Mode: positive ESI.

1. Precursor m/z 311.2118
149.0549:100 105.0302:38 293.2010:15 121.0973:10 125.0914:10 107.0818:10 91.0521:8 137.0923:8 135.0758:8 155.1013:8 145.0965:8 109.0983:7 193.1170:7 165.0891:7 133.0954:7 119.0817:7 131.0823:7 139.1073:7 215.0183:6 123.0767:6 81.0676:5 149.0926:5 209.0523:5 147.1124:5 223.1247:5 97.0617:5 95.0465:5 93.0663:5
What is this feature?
Precursor loses H2O to 293.2010. By mass alone: 147.1124 C6H15N2O2+. It comes off at 4.9 min.

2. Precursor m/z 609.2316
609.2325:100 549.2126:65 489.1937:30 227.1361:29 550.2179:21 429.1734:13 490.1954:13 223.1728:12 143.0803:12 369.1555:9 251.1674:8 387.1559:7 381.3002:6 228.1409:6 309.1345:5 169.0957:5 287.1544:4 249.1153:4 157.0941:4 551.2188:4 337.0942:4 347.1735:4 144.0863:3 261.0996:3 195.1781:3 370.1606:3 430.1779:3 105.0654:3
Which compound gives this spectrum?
Ion formula probably C31H38NaO11+. A better scan would help confirm this. Estimated probability 0.74. It comes off at 5.3 min.
Assigned peaks: 309.1345 = C16H21O6+ | 337.0942 = C16H17O8+ | 369.1555 = C18H25O8+ | 387.1559 = C23H24NaO4+ | 489.1937 = C29H29O7+ | 609.2325 = precursor

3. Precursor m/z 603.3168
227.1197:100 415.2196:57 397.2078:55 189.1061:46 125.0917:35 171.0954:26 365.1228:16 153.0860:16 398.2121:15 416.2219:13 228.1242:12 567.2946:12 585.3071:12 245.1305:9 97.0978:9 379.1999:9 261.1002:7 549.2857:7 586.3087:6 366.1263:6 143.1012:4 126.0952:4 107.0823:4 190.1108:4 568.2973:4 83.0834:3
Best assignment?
Precursor loses H2O to 585.3071, 2 H2O to 567.2946. It comes off at 5.8 min.

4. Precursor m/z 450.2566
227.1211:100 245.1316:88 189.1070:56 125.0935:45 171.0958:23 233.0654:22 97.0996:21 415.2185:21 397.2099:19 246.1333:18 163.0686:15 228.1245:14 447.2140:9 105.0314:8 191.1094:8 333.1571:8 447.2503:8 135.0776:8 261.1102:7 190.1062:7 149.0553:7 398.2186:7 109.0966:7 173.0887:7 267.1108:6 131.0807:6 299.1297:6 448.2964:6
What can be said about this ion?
Precursor loses H2O + NH3 to 415.2185. By mass alone: 131.0807 C5H11N2O2+. It comes off at 4.9 min.

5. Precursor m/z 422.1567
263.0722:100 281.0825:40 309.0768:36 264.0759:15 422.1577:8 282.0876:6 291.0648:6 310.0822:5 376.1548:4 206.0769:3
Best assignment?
Candidate ion formulas, none certain: C19H24N3O8+ 0.74. If right, neutral C19H23N3O8, [M+H]+. If C19H24N3O8+: main product ions: 309.0768 C18H13O5+, 291.0648 C18H11O4+, 281.0825 C17H13O4+, 263.0722 C17H11O3+. It comes off at 5.4 min.

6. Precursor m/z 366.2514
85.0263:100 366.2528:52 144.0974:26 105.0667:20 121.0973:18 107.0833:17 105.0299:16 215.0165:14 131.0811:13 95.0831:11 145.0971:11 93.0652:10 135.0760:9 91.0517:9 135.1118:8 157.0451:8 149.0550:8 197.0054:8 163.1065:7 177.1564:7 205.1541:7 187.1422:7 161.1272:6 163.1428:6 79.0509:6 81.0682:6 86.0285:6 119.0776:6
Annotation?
By mass alone: 135.1118 C5H15N2O2+, 131.0811 C5H11N2O2+. It comes off at 5.3 min.

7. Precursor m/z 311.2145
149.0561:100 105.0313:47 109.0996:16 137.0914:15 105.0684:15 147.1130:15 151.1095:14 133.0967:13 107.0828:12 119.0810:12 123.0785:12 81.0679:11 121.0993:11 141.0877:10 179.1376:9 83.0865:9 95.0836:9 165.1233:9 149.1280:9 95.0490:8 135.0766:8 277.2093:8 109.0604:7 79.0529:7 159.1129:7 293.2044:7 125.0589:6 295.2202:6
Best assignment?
By mass alone: 83.0865 C6H11+. It comes off at 5.9 min.

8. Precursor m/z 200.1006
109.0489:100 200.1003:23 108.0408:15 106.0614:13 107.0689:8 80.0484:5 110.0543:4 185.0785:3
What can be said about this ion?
Likely formula C8H13N3O3 ([M+H]+, ion C8H14N3O3+). Estimated probability 0.72. It comes off at 5.1 min.
Assigned peaks: 80.0484 = C5H6N+

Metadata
Organism or sample type: Homo sapiens
MS platform: maXis
Preparation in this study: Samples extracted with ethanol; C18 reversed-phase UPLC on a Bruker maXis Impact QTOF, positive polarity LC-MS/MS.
Material: feces
Method: C18 RP-UPLC maXis Impact positive mode
Clinical group: healthy late preterm infant
